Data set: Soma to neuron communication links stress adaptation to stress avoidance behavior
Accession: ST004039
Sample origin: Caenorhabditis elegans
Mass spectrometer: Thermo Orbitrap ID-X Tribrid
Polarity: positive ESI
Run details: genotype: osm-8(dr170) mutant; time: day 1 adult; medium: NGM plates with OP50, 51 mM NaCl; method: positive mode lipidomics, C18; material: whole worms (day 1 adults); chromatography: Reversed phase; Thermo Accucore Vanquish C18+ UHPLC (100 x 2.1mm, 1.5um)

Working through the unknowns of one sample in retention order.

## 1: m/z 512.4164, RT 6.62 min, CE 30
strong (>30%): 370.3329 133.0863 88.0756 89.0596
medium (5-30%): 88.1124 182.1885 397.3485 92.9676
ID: Composition C26H58NO8+; not identified further. A better scan would help confirm this. The spectrum may be mixed.

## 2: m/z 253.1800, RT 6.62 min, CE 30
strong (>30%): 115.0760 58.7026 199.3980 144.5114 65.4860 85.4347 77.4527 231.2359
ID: Composition C15H25O3+; not identified further. A better scan would help confirm this. Much of the strong signal is not assigned to this ion.

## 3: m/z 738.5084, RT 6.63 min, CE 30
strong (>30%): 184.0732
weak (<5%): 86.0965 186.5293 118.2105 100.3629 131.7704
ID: Ion formula probably C41H73NO8P+.

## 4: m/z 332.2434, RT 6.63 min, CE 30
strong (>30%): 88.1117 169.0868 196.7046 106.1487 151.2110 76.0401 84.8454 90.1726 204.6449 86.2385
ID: Ion formula probably C17H34NO5+. A better scan would help confirm this. Much of the strong signal is not assigned to this ion. The spectrum may be mixed.

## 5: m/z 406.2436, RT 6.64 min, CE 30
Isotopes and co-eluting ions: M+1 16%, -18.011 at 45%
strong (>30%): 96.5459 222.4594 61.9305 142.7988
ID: Ion formula probably C19H36NO8+. A better scan would help confirm this. Much of the strong signal is not assigned to this ion.

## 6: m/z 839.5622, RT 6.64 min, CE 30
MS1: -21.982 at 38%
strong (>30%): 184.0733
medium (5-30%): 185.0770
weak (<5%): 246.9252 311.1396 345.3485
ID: Composition C46H81NO10P+; not identified further. The selected precursor is its M+1 isotope peak. (p = 0.96)

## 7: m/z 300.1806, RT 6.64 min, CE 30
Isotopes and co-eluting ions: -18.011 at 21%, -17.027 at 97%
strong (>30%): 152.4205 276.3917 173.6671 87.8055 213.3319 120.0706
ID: Ion formula probably C15H26NO5+. This ion alone may not settle the call. Much of the strong signal is not assigned to this ion.

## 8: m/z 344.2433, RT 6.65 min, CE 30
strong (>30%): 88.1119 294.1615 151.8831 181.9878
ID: Composition C18H34NO5+; not identified further. A better scan would help confirm this. (p = 0.91) The spectrum may be mixed.
